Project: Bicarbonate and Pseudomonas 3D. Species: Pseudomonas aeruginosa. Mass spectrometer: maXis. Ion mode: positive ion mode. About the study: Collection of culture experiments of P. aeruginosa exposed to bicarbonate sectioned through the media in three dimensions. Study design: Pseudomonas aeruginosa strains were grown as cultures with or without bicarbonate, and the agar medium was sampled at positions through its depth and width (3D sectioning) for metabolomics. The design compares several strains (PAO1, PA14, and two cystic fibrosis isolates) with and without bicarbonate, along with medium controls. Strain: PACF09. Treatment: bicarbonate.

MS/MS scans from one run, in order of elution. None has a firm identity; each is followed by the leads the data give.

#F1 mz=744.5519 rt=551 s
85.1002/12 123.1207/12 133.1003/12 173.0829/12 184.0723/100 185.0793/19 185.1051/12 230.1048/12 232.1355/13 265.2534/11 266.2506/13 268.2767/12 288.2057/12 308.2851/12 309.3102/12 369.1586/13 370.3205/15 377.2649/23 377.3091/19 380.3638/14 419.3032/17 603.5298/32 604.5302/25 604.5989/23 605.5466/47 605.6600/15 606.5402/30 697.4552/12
Losses from the precursor: C2H8NO4P to 603.5298. Tentative composition C41H79NO8P+. Class: Glycerophospholipids. Estimated probability 0.74.

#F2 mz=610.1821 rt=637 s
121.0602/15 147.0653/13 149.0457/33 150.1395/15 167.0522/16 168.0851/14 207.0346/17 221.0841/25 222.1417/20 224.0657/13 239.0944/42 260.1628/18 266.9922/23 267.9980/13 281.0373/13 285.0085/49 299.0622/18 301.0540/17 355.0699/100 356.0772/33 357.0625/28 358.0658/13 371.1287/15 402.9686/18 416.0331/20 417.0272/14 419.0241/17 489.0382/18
No formula scored well. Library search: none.

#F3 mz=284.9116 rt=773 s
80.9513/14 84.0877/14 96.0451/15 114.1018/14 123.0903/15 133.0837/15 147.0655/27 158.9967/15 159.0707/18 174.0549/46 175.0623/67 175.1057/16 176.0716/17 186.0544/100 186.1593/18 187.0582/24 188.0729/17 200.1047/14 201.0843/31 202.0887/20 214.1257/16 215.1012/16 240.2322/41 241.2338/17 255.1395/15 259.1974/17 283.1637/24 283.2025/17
No formula scored well. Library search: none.
